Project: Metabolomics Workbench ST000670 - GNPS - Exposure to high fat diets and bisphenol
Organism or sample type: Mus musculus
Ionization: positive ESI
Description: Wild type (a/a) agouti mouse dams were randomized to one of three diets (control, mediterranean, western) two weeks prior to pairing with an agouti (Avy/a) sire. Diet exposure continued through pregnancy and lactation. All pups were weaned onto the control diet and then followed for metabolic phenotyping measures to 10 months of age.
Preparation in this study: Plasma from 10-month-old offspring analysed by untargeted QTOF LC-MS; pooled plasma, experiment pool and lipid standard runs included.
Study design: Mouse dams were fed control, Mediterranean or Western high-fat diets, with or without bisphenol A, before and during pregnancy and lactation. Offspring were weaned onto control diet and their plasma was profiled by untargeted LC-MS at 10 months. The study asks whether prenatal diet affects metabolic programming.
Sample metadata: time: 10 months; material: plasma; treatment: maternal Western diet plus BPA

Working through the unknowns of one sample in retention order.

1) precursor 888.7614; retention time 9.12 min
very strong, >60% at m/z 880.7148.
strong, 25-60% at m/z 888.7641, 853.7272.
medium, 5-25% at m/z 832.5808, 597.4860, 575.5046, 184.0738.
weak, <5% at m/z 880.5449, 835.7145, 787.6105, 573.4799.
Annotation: The ion is C55H102NO7+. Much of the strong signal is not assigned to this ion.

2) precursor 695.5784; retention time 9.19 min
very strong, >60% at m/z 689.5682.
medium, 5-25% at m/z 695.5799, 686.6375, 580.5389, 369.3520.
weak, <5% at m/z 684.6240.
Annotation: Reads as inorganic or metal-containing ion.

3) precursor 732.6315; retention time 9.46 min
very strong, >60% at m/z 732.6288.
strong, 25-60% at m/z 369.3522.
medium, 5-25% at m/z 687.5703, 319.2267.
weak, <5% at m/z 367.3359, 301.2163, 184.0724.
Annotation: Tentatively the lipid CE 22:5;O (C49H78O3, [M+NH4]+).
Assigned peaks: 732.6288 = C49H82NO3+ precursor | 687.5703 = C47H75O3+ (loss of C2H7N) | 369.3522 = C27H45+ | 367.3359 = C27H43+ | 319.2267 = C20H31O3+

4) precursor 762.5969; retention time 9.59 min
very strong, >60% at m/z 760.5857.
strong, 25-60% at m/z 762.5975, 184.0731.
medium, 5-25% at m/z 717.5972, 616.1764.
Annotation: Best ion formula, uncertain: C42H85NO8P+.

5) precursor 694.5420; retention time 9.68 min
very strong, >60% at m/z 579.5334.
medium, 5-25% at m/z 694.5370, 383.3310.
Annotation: Best ion formula, uncertain: C37H77NO8P+.

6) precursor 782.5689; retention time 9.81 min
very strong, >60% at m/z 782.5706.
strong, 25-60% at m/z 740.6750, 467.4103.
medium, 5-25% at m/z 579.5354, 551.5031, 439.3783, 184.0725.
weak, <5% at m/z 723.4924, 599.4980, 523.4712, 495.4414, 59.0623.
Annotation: Best ion formula, uncertain: C44H81NO8P+.
Assigned peaks: 782.5706 = C44H81NO8P+ precursor | 579.5354 = C37H71O4+ | 551.5031 = C35H67O4+ | 523.4712 = C33H63O4+ | 495.4414 = C31H59O4+ | 467.4103 = C29H55O4+ | 439.3783 = C27H51O4+ | 184.0725 = C5H15NO4P+

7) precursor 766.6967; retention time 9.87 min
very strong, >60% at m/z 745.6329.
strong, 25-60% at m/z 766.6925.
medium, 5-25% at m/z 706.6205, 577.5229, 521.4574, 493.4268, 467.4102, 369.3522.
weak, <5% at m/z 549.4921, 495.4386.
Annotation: The ion is C47H92NO6+. This scan alone may not settle the call. Much of the strong signal is not assigned to this ion.

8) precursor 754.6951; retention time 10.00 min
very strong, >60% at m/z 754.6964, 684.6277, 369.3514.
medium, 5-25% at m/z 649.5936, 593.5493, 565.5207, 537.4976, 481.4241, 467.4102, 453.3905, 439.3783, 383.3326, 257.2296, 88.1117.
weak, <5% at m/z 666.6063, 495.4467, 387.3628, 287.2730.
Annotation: Best ion formula, uncertain: C46H92NO6+.
Assigned peaks: 754.6964 = C46H92NO6+ precursor | 684.6277 = C45H82NO3+ (loss of CH10O3) | 593.5493 = C38H73O4+ | 565.5207 = C36H69O4+ | 481.4241 = C30H57O4+ | 467.4102 = C29H55O4+ | 453.3905 = C28H53O4+ | 439.3783 = C27H51O4+ | 387.3628 = C27H47O+ | 383.3326 = C27H43O+ | 369.3514 = C27H45+ | 287.2730 = C21H35+

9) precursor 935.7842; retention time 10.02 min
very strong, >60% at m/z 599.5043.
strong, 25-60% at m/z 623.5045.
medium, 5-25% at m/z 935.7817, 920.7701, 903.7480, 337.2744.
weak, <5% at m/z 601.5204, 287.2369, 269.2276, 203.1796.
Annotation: Best ion formula, uncertain: C59H103N2O6+. Another ion of the same compound would help confirm this.
Assigned peaks: 935.7817 = C59H103N2O6+ precursor | 337.2744 = C21H37O3+

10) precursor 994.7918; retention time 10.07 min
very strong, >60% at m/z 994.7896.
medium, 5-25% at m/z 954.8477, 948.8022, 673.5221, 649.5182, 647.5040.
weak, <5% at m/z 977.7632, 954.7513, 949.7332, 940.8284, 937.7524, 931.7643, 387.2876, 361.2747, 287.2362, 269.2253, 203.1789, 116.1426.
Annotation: Best ion formula, uncertain: C65H104NO6+.
Assigned peaks: 994.7896 = C65H104NO6+ precursor | 977.7632 = C65H101O6+ (loss of NH3) | 954.7513 = C62H100NO6+ (loss of C3H4) | 673.5221 = C45H69O4+ | 649.5182 = C43H69O4+ | 647.5040 = C43H67O4+ | 387.2876 = C25H39O3+ | 361.2747 = C23H37O3+ | 269.2253 = C20H29+ | 203.1789 = C15H23+

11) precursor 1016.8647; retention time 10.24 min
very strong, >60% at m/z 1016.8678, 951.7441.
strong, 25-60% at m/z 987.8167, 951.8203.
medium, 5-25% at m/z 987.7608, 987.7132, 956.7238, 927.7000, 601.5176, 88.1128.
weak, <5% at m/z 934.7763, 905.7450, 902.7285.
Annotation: Best ion formula, uncertain: C66H114NO6+. This scan alone may not settle the call.

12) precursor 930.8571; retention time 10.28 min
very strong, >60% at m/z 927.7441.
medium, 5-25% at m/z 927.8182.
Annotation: Best ion formula, uncertain: C59H112NO6+. This scan alone may not settle the call. Much of the strong signal is not assigned to this ion.

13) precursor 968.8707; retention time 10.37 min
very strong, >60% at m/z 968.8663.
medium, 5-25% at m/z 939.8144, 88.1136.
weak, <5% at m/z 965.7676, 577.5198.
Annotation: Best ion formula, uncertain: C62H114NO6+. This scan alone may not settle the call.

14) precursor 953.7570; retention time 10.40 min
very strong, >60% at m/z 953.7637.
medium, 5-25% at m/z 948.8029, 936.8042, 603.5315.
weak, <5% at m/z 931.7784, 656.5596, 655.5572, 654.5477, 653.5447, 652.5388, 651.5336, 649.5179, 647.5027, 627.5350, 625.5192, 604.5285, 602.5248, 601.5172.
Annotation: Best ion formula, uncertain: C61H102NaO6+.
Assigned peaks: 953.7637 = C61H102NaO6+ precursor | 653.5447 = C41H74NaO4+

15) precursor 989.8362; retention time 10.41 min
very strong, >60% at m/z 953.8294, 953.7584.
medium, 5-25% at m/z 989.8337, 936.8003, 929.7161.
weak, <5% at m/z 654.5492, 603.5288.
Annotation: Best ion formula, uncertain: C63H109N2O6+. Another ion of the same compound would help confirm this. Much of the strong signal is not assigned to this ion.
